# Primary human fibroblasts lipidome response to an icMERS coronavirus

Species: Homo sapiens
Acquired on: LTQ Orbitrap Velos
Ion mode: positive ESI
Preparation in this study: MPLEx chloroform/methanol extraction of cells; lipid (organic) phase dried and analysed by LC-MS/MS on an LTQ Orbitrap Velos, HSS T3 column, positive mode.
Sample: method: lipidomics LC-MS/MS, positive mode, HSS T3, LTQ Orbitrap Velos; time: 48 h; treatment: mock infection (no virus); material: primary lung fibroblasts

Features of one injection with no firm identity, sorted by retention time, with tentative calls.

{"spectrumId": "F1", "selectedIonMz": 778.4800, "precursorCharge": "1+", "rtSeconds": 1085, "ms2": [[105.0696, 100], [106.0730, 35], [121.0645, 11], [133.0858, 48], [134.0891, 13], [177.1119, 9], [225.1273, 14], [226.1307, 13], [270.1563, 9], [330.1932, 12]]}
Fragments with one fitting formula: 133.0858 C6H13O3+, 121.0645 C8H9O+, 105.0696 C8H9+.

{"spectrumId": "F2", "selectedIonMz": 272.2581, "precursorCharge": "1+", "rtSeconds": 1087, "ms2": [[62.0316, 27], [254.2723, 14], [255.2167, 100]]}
Tentative composition C16H34NO2+.

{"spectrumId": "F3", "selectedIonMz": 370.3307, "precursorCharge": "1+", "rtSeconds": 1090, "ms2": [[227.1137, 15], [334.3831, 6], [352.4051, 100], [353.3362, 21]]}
Ion formula C22H44NO3+; adduct and structure open. A better scan would help confirm this. Much of the strong signal is not assigned to this ion.

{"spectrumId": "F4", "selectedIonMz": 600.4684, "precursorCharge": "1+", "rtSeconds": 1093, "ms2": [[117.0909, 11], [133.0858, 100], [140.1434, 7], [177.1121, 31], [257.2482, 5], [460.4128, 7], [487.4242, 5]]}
Likely Polidocanol, CCCCCCCCCCCCOCCOCCOCCOCCOCCOCCOCCOCCOCCO or a close isomer (C30H62O10, [M+NH4]+). Likely class: Organooxygen compounds.
Annotated peaks: 257.2482 C16H33O2+ | 177.1121 C8H17O4+ | 133.0858 C6H13O3+ | 117.0909 C6H13O2+
Ranked candidates for C30H62O10 [M+NH4]+: Polidocanol, CCCCCCCCCCCCOCCOCCOCCOCCOCCOCCOCCOCCOCCO (0.89) | none of these (0.11)

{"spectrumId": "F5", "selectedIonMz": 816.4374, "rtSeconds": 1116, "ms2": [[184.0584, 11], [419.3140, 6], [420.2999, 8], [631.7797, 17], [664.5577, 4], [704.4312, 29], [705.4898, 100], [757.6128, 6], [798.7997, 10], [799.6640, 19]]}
Tentative composition C51H60NO8+. What was isolated is the M+2 isotope of that ion.

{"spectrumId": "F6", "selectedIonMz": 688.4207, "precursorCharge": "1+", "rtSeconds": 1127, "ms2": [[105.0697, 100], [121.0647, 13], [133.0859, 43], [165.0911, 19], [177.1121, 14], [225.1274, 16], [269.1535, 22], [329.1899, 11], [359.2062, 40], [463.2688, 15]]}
Formula candidates: C42H58NO7+, score 0.42. Fragments with one fitting formula: 165.0911 C10H13O2+, 133.0859 C6H13O3+, 121.0647 C8H9O+, 105.0697 C8H9+.

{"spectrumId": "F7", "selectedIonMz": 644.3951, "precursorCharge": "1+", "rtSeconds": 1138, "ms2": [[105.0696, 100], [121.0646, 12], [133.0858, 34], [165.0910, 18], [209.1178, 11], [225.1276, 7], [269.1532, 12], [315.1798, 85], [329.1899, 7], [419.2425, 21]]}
Formula candidates: C40H54NO6+, score 0.30. Fragments with one fitting formula: 133.0858 C6H13O3+, 121.0646 C8H9O+, 105.0696 C8H9+.

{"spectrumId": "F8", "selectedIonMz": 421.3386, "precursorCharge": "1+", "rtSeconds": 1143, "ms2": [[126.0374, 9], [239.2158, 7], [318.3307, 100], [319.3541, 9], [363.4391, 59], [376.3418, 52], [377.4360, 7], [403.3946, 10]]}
Tentative composition C23H46N2NaO3+. A better scan would help confirm this. Much of the strong signal is not assigned to this ion.
